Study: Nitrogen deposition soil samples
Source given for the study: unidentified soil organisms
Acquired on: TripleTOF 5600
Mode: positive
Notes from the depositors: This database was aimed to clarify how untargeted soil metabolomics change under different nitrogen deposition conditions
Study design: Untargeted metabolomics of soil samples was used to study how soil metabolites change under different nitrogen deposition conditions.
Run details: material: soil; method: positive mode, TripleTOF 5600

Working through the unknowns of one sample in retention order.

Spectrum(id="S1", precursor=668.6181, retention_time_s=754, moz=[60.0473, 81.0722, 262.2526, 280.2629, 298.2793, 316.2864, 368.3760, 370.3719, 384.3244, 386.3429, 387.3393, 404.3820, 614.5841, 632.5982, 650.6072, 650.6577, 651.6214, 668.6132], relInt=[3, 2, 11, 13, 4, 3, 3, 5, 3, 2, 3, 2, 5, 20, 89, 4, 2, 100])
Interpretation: Ion C41H82NO5+, likely [M+H]+ of C41H81NO5; structure open.
Assigned peaks: m/z 668.6132 C41H82NO5+ (precursor) | m/z 650.6072 C41H80NO4+ (loss of H2O) | m/z 632.5982 C41H78NO3+ (loss of 2 H2O) | m/z 280.2629 C18H34NO+ | m/z 262.2526 C18H32N+

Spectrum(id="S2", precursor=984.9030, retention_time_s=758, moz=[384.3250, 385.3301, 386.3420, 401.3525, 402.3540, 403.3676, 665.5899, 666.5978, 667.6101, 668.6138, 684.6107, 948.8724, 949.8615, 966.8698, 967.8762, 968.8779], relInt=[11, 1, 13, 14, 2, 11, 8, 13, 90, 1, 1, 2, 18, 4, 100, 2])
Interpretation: Losses from the precursor: NH3 to 967.8762, H2O + NH3 to 949.8615.

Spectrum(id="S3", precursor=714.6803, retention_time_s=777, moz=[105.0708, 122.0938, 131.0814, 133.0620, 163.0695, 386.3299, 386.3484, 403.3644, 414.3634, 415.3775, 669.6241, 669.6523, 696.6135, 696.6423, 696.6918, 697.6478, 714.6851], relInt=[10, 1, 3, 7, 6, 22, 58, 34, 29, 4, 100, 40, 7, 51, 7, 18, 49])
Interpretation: Losses from the precursor: C2H7N to 669.6241. Low-mass fragments fit 105.0708 C8H9+.

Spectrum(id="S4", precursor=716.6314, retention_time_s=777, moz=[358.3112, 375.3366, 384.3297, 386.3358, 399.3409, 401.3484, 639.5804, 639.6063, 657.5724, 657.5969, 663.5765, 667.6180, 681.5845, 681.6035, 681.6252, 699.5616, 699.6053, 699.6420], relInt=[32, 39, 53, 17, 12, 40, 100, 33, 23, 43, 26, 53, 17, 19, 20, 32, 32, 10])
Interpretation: Losses from the precursor: NH3 to 699.6053.

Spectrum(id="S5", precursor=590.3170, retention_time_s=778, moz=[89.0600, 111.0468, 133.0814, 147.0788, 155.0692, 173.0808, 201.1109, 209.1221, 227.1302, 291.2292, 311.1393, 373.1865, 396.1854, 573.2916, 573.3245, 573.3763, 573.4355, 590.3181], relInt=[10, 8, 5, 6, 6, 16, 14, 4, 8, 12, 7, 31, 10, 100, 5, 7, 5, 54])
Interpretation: Ion C28H48NO12+, likely [M+NH4]+ of C28H44O12; structure open.
Assigned peaks: m/z 590.3181 C28H48NO12+ (precursor) | m/z 573.2916 C28H45O12+ (loss of NH3) | m/z 396.1854 C16H30NO10+ | m/z 373.1865 C18H29O8+ | m/z 201.1109 C10H17O4+ | m/z 173.0808 C8H13O4+ | m/z 155.0692 C8H11O3+ | m/z 89.0600 C4H9O2+
Candidates for C28H44O12 [M+NH4]+, with the chance of each: O=C1CCCCC(=O)OCCCCOC(=O)CCC(=O)OCCCCOC(=O)CCCCC(=O)OCCCCO1 (in silico), p=11% | other, p=89%

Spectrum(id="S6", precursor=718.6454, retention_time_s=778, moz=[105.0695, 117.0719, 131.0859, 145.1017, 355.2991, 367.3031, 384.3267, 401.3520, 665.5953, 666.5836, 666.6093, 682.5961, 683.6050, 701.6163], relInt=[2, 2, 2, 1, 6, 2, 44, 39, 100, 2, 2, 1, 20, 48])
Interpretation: Ion C44H84N3O4+, likely [M+NH4]+ of C44H80N2O4; structure open.
Assigned peaks: m/z 701.6163 C44H81N2O4+ (loss of NH3) | m/z 683.6050 C44H79N2O3+ (loss of H2O + NH3) | m/z 665.5953 C44H77N2O2+ (loss of 2 H2O + NH3) | m/z 401.3520 C26H45N2O+ | m/z 384.3267 C26H42NO+ | m/z 355.2991 C25H39O+
Candidates for C44H80N2O4 [M+NH4]+, with the chance of each: CCCCCCC(O)CCCCCCCCCCC(=O)NCc1cccc(CNC(=O)CCCCCCCCCCC(O)CCCCCC)c1, p=30% | CCCCCCC(O)CCCCCCCCCCC(=O)NCc1ccc(CNC(=O)CCCCCCCCCCC(O)CCCCCC)cc1, p=8% | other, p=62%

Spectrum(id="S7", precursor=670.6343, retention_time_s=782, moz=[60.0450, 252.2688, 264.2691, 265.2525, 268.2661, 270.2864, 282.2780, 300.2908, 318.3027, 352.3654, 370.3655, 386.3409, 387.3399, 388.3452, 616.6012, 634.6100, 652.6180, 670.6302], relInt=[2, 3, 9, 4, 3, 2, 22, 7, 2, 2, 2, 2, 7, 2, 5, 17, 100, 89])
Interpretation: The ion is C41H84NO5+.

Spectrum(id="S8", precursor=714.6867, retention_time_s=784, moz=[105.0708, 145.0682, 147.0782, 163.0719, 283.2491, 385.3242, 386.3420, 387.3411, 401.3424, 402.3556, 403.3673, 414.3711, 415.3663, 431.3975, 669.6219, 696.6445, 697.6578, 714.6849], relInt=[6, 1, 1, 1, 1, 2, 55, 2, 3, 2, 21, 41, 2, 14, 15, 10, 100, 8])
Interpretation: Ion C46H88N3O2+, likely [M+NH4]+ of C46H84N2O2; structure open.
Assigned peaks: m/z 714.6849 C46H88N3O2+ (precursor) | m/z 697.6578 C46H85N2O2+ (loss of NH3) | m/z 431.3975 C28H51N2O+ | m/z 414.3711 C28H48NO+ | m/z 403.3673 C26H47N2O+ | m/z 386.3420 C26H44NO+ | m/z 105.0708 C8H9+
Candidates for C46H84N2O2 [M+NH4]+, with the chance of each: CCCCCCCCCCCCCCCCCCCC(=O)NCc1cccc(CNC(=O)CCCCCCCCCCCCCCCCC)c1 (in silico), p=16% | other, p=84%

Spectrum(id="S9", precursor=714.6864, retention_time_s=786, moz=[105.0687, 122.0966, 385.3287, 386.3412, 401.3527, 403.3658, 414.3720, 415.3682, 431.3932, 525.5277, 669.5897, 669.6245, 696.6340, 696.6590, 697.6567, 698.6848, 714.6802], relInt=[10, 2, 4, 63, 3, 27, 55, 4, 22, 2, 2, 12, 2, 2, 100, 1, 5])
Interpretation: Ion C46H88N3O2+, likely [M+NH4]+ of C46H84N2O2; structure open.
Assigned peaks: m/z 714.6802 C46H88N3O2+ (precursor) | m/z 697.6567 C46H85N2O2+ (loss of NH3) | m/z 669.6245 C44H81N2O2+ (loss of C2H7N) | m/z 414.3720 C28H48NO+ | m/z 403.3658 C26H47N2O+ | m/z 386.3412 C26H44NO+ | m/z 105.0687 C8H9+
Candidates for C46H84N2O2 [M+NH4]+, with the chance of each: CCCCCCCCCCCCCCCCCCCC(=O)NCc1cccc(CNC(=O)CCCCCCCCCCCCCCCCC)c1 (in silico), p=16% | other, p=84%

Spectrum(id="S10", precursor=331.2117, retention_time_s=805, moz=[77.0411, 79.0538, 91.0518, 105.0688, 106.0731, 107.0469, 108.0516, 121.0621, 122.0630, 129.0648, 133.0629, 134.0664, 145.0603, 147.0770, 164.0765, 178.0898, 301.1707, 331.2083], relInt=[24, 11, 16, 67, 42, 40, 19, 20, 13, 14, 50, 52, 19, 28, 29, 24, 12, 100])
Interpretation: Low-mass fragments fit 79.0538 C6H7+.

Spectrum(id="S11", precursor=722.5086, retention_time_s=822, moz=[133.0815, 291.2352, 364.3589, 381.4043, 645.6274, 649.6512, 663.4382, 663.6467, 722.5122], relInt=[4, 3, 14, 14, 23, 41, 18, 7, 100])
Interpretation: Best ion formula, uncertain: C39H74NNaO7P+.

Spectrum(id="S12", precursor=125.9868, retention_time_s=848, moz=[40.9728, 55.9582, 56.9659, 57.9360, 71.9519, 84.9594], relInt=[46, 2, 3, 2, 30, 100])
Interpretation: Likely inorganic or metal-containing ion.

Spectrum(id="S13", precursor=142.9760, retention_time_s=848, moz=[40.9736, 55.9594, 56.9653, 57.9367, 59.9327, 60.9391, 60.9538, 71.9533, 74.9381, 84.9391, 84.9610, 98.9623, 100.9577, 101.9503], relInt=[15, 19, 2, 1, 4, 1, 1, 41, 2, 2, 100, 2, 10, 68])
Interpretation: Likely inorganic or metal-containing ion.

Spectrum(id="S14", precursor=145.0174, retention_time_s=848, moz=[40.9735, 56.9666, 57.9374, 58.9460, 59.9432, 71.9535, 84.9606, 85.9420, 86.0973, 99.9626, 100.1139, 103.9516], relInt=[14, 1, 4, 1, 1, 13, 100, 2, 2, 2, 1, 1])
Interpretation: Likely inorganic or metal-containing ion.

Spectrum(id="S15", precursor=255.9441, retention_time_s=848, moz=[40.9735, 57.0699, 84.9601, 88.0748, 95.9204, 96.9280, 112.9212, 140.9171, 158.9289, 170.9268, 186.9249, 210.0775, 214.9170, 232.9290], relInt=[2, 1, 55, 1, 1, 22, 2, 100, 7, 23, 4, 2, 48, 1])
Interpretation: Likely inorganic or metal-containing ion.

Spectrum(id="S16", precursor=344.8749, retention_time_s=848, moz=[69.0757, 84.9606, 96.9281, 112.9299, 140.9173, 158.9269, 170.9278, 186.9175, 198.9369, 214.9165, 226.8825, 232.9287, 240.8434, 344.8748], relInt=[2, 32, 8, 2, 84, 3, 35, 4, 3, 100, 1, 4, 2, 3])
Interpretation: Likely inorganic or metal-containing ion.

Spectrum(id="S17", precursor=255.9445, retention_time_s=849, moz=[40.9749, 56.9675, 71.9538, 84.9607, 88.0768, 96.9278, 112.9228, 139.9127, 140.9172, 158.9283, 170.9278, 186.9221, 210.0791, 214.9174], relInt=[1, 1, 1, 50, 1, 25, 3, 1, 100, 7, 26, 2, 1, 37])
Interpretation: Likely inorganic or metal-containing ion.

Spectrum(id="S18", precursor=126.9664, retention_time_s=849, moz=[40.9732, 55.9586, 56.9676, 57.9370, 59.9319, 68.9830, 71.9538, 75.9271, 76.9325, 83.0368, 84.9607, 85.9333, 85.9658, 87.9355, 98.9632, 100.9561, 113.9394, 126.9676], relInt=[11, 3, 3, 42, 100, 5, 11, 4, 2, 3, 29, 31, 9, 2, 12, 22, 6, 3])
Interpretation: Likely inorganic or metal-containing ion.

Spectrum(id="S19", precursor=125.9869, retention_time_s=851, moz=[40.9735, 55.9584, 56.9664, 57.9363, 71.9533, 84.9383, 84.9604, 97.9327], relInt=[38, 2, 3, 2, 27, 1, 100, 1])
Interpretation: Likely inorganic or metal-containing ion. A better scan would help confirm this.

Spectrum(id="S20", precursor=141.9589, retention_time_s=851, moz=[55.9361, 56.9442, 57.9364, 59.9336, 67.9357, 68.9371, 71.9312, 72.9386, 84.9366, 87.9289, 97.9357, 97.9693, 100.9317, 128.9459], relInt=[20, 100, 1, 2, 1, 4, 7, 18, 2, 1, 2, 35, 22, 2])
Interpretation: Likely inorganic or metal-containing ion.

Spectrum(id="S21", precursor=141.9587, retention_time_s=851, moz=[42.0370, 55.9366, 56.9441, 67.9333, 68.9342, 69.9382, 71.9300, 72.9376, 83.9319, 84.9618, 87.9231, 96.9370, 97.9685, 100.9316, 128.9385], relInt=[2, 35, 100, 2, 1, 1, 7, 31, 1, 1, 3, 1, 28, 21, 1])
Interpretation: Likely inorganic or metal-containing ion.

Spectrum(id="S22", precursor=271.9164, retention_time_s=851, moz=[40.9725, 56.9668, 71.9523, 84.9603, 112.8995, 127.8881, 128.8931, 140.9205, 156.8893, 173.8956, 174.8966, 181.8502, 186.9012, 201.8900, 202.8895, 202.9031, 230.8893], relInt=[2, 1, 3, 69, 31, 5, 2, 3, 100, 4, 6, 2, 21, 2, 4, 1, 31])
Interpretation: Likely inorganic or metal-containing ion.

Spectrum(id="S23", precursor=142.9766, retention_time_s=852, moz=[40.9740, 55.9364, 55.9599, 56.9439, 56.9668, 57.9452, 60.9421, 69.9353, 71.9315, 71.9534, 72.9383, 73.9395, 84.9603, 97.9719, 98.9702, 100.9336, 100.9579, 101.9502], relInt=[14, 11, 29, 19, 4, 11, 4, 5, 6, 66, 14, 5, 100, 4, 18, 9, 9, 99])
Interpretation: Likely inorganic or metal-containing ion.

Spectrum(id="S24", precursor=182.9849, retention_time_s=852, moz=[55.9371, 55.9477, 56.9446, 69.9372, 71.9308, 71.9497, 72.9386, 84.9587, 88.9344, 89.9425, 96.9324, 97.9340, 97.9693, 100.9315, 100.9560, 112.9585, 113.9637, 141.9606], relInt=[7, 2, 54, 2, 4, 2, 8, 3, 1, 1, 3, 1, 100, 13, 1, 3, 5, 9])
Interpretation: Likely iron adduct ion: FeC5H7N2O2+.

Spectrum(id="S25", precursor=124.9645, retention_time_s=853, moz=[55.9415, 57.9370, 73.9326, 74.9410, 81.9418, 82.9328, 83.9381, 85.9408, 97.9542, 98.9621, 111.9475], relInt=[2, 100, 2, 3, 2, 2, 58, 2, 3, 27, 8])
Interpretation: Likely inorganic or metal-containing ion.
